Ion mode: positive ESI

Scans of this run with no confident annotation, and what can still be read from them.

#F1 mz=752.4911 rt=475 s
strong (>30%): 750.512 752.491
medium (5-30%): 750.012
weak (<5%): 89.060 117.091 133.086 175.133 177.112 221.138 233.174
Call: Small ions: 133.086 C6H13O3+, 117.091 C6H13O2+. No formula scored well. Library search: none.

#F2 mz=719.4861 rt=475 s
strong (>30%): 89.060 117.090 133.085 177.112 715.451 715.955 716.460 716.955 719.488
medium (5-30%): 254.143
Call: Small ions: 89.060 C4H9O2+. No formula scored well. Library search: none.

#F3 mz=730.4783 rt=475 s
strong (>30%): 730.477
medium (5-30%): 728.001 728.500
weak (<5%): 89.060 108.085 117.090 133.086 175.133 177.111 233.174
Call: Small ions: 133.086 C6H13O3+, 89.060 C4H9O2+. No formula scored well. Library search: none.

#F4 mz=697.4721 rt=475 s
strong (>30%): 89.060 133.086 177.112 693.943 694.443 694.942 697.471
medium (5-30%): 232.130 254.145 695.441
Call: Small ions: 133.086 C6H13O3+, 89.060 C4H9O2+. No formula scored well. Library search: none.

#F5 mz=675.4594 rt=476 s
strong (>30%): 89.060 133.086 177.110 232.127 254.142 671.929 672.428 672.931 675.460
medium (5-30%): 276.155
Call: Small ions: 133.086 C6H13O3+, 89.060 C4H9O2+. No formula scored well. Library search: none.

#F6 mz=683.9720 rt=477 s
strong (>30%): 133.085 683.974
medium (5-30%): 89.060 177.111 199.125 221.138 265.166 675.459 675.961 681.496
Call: Small ions: 89.060 C4H9O2+. No formula scored well. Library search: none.

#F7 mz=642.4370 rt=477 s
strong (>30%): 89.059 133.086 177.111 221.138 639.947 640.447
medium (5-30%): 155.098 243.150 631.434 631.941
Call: Small ions: 133.086 C6H13O3+, 89.059 C4H9O2+. No formula scored well. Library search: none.

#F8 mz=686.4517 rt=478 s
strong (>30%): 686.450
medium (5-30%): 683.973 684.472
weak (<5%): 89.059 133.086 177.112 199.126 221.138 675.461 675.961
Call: Small ions: 89.059 C4H9O2+. No formula scored well. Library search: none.

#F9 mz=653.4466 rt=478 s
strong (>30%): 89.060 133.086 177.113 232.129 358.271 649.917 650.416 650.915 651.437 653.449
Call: Small ions: 133.086 C6H13O3+, 89.060 C4H9O2+. No formula scored well. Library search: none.

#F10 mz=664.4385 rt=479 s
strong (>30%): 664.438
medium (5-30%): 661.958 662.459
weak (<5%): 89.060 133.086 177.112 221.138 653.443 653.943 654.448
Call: Small ions: 133.086 C6H13O3+, 89.060 C4H9O2+. No formula scored well. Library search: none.

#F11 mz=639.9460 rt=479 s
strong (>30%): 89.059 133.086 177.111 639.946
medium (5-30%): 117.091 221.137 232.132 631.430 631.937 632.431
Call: Small ions: 133.086 C6H13O3+, 117.091 C6H13O2+, 89.059 C4H9O2+. No formula scored well. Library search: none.

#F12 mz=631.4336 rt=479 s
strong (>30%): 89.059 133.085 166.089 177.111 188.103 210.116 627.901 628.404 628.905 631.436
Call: Small ions: 133.085 C6H13O3+, 89.059 C4H9O2+. No formula scored well. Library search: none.

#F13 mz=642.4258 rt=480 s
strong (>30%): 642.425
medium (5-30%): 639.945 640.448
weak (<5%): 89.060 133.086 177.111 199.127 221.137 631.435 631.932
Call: Small ions: 133.086 C6H13O3+, 89.060 C4H9O2+. No formula scored well. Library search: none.

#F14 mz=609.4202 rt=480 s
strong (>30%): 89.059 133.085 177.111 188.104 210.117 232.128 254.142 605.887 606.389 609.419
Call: Small ions: 89.059 C4H9O2+. No formula scored well. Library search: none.

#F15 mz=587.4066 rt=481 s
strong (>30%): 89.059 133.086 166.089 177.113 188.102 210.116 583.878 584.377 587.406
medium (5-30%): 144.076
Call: Small ions: 144.076 C5H10N3O2+, 133.086 C6H13O3+, 89.059 C4H9O2+. No formula scored well. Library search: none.

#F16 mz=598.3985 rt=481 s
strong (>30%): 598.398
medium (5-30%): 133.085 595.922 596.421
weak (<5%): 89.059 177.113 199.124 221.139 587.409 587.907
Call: Small ions: 133.085 C6H13O3+, 89.059 C4H9O2+. No formula scored well. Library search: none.

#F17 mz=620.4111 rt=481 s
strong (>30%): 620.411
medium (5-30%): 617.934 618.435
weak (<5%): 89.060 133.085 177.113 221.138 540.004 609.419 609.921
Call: Small ions: 133.085 C6H13O3+, 89.060 C4H9O2+. No formula scored well. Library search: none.

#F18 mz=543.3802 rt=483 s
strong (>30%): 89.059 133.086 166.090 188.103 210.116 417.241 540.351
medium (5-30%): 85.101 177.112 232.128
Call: Small ions: 89.059 C4H9O2+, 85.101 C6H13+. No formula scored well. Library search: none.

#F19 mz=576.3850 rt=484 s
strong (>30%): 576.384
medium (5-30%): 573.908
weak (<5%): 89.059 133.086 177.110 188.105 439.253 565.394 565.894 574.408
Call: Small ions: 133.086 C6H13O3+, 89.059 C4H9O2+. No formula scored well. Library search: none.

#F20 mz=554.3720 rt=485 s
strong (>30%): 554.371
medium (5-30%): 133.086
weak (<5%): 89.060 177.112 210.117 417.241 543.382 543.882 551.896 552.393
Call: Small ions: 133.086 C6H13O3+. No formula scored well. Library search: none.

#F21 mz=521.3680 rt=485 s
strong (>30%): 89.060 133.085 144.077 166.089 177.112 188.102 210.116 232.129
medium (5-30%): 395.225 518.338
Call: Small ions: 133.085 C6H13O3+, 89.060 C4H9O2+. No formula scored well. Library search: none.

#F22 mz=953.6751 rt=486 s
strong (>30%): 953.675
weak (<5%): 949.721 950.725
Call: Ion formula probably C48H98NaO16+. This ion alone may not settle the call.

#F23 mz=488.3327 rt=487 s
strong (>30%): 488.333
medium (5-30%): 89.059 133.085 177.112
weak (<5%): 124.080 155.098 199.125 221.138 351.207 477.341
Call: Small ions: 89.059 C4H9O2+. No formula scored well. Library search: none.

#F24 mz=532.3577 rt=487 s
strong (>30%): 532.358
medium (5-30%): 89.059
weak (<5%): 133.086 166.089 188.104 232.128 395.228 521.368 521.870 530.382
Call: Small ions: 133.086 C6H13O3+, 89.059 C4H9O2+. No formula scored well. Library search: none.

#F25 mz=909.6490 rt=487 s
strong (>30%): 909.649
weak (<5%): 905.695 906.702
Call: Ion formula probably C46H94NaO15+. This ion alone may not settle the call.

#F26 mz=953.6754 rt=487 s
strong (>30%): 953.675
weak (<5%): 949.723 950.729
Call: Ion formula probably C48H98NaO16+. This ion alone may not settle the call.

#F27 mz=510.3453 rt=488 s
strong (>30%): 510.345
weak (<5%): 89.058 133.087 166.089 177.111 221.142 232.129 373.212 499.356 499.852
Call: No formula scored well. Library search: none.

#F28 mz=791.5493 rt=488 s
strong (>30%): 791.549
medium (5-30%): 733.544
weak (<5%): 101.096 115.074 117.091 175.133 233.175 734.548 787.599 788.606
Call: Small ions: 117.091 C6H13O2+, 101.096 C6H13O+. No formula scored well. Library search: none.

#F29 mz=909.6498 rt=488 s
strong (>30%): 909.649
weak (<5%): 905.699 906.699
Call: Ion formula probably C46H94NaO15+. This ion alone may not settle the call.

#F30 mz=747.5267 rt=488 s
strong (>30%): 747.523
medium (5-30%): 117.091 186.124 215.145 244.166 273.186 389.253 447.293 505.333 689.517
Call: Small ions: 117.091 C6H13O2+. No formula scored well. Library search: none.

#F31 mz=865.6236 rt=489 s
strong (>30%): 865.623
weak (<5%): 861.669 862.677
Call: Ion formula probably C44H90NaO14+. This ion alone may not settle the call.

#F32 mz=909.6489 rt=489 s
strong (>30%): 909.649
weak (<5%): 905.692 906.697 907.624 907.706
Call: Ion formula probably C46H94NaO15+. This ion alone may not settle the call.

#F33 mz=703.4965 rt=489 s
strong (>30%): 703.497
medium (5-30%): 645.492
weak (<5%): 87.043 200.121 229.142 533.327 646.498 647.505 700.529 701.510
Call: Ion formula probably C36H72NaO11+. Estimated probability 0.58.
Peaks: 703.497 = C36H72NaO11+ (precursor); 533.327 = C25H50NaO10+ (loss of C11H22O); 229.142 = C12H21O4+
Candidates for C36H72O11 [M+Na]+, with the chance of each: CCCCCCCCCCCCCCCCCCOCCOCCOCCOCCOCCOCCOCCOCCOCC(=O)O, p=0.51; something else, p=0.49

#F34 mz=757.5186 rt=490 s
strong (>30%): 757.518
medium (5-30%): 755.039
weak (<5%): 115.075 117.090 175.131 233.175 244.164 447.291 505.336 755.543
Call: No formula scored well. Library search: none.
